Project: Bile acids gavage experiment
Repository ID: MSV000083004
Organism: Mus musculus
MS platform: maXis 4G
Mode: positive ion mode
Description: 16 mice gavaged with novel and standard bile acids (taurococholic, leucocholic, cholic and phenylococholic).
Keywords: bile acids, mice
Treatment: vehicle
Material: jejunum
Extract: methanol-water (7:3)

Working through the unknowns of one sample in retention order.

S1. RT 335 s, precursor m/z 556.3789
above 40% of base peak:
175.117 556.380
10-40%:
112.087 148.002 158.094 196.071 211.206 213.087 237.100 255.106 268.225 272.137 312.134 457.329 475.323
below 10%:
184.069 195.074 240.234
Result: Small ions: 112.087 C5H10N3+. Formula: undetermined. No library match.

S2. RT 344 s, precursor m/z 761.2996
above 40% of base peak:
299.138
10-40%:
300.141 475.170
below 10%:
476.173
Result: Assigned ions: 475.170 C23H27N2O9+, 299.138 C17H19N2O3+. [M+H]+ of C39H44N4O12; a weak lead is Bilirubin glucuronide, C=CC1=C(C)C(=Cc2[nH]c(Cc3[nH]c(C=C4NC(=O)C(C)=C4C=C)c(C)c3CCC(=O)O)c(CCC(=O)OC3OC(C(=O)O)C(O)C(O)C3O)c2C)NC1=O or something close to it. Estimated probability 0.53.
Chance of each structure for C39H44N4O12 [M+H]+: Bilirubin glucuronide, C=CC1=C(C)C(=Cc2[nH]c(Cc3[nH]c(C=C4NC(=O)C(C)=C4C=C)c(C)c3CCC(=O)O)c(CCC(=O)OC3OC(C(=O)O)C(O)C(O)C3O)c2C)NC1=O (23%) | mono(glucosyluronic acid)bilirubin, C=CC1=C(C)C(=Cc2[nH]c(Cc3[nH]c(C=C4NC(=O)C(C)=C4C=C)c(C)c3CCC(=O)OC3OC(C(=O)O)C(O)C(O)C3O)c(CCC(=O)O)c2C)NC1=O (21%) | C=CC1=C(C)C(=Cc2[nH]c(Cc3[nH]c(C=C4NC(=O)C(C)=C4C=C)c(C)c3CCC(=O)O)c(CCC(=O)OC3C(O)C(O)OC(C(=O)O)C3O)c2C)NC1=O (3%) | C=CC1=C(C)C(=Cc2[nH]c(Cc3[nH]c(C=C4NC(=O)C(C)=C4C=C)c(C)c3CCC(=O)O)c(CCC(=O)OC3C(O)OC(C(=O)O)C(O)C3O)c2C)NC1=O (3%) | not listed (50%)

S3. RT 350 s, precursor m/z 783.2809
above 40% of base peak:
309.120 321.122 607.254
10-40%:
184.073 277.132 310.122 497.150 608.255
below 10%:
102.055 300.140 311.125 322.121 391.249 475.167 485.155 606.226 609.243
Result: Losses from the precursor: C6H8O6 to 607.254. Tentative composition C39H44N4NaO12+. Another ion of the same compound would help confirm this. Estimated probability 0.63.

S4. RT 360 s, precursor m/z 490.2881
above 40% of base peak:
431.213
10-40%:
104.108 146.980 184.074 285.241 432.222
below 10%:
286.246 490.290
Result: Composition C22H46NNaO7P+; not identified further. This scan alone may not settle the call.

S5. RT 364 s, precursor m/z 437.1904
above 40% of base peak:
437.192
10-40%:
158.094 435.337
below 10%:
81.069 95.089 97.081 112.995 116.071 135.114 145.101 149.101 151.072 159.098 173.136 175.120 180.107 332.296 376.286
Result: Tentative composition C24H30NaO6+. This scan alone may not settle the call.

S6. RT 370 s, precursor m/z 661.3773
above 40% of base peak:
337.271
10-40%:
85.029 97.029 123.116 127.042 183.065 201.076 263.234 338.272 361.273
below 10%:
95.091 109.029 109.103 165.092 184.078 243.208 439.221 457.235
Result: Small ions: 165.092 C10H13O2+, 123.116 C9H15+, 85.029 C4H5O2+. Formula: undetermined. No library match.

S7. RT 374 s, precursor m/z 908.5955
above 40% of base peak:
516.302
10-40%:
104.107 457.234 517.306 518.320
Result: Tentative composition C50H87NO11P+. This scan alone may not settle the call. Estimated probability 0.69.

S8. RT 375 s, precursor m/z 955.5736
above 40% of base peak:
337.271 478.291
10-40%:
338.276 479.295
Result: Tentative composition C46H89N2O14P2+. Likely class: Glycerophospholipids. Estimated probability 0.82.

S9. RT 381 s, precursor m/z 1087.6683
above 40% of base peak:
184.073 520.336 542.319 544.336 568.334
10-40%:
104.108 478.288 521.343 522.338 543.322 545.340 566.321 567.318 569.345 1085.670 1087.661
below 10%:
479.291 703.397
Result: Composition C56H101N2O14P2+; not identified further. This scan alone may not settle the call. Some main peaks are unassigned, so the spectrum may be mixed.

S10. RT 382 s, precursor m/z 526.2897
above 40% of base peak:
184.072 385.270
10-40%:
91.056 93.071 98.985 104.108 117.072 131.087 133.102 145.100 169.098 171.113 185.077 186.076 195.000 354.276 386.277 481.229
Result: Main product ions: 186.076 C8H12NO4+, 145.100 C11H13+, 133.102 C10H13+, 98.985 H4O4P+. Composition C27H45NO7P+; not identified further.

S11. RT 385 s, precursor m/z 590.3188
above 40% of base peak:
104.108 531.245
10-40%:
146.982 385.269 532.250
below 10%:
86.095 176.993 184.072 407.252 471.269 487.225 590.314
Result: A weak lead: LPC 22:6, C30H50NO7P, [M+Na]+. This scan alone may not settle the call. Estimated probability 0.69.

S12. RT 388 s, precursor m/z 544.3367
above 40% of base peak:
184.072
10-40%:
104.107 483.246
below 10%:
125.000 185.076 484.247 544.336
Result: Peaks explained: 125.000 C2H6O4P+, 104.107 C5H14NO+. Likely the lipid LPC 20:4 (C28H50NO7P, [M+H]+). Estimated probability 0.73.

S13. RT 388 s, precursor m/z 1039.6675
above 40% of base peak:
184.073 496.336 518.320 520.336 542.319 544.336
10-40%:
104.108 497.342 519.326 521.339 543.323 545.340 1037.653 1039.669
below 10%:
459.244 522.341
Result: Tentative composition C52H101N2O14P2+. This scan alone may not settle the call.

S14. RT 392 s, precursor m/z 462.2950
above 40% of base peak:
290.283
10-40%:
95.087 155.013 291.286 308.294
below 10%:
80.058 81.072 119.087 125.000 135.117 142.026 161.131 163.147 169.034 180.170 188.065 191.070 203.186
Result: Likely the lipid LPE O-18:3 (C23H44NO6P, [M+H]+). Estimated probability 0.82.

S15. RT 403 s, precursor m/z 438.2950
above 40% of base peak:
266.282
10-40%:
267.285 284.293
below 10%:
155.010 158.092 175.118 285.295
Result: Composition C21H45NO6P+; not identified further. This scan alone may not settle the call.

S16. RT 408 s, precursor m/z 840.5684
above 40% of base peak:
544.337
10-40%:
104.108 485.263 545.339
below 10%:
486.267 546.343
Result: A weak lead: PC 36:2;O2, C44H84NO10P, [M+Na]+. Another ion of the same compound would help confirm this. Estimated probability 0.64.

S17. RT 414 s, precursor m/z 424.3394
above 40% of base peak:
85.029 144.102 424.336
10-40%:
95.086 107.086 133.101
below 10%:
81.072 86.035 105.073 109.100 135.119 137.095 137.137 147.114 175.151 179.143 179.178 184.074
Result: Small ions: 144.102 C7H14NO2+, 107.086 C8H11+, 95.086 C7H11+. Formula: undetermined. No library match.

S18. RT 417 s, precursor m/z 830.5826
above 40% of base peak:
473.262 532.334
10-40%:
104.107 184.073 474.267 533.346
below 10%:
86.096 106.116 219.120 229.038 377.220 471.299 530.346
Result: Small ions: 104.107 C5H14NO+, 86.096 C5H12N+. Commonly read as 104.107 (choline), though other structures fit. Formula: undetermined. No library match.

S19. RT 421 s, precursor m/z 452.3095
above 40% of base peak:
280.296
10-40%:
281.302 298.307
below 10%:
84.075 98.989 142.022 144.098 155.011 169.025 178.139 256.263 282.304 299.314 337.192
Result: Composition C22H47NO6P+; not identified further. This scan alone may not settle the call.

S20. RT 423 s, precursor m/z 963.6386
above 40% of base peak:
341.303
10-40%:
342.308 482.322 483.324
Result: Tentative composition C46H97N2O14P2+. Likely class: Glycerophospholipids. Estimated probability 0.75.

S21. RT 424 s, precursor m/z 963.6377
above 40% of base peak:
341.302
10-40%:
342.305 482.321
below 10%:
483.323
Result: Tentative composition C46H97N2O14P2+.

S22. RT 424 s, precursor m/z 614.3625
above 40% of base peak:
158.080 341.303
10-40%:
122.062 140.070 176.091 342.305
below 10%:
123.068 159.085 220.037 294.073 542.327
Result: Tentative composition C28H57NO11P+. Another ion of the same compound would help confirm this.

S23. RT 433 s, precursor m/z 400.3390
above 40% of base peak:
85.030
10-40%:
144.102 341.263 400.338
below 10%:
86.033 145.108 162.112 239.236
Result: Composition C23H46NO4+; not identified further. This scan alone may not settle the call.

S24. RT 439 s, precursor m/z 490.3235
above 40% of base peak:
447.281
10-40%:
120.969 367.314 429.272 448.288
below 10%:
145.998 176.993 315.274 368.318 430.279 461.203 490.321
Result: Composition C23H50NNaO6P+; not identified further. Another ion of the same compound would help confirm this.

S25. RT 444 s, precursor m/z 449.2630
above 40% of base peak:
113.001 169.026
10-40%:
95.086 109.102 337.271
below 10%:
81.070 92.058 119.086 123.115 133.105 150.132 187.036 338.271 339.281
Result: Composition C22H42O7P+; not identified further. This scan alone may not settle the call.
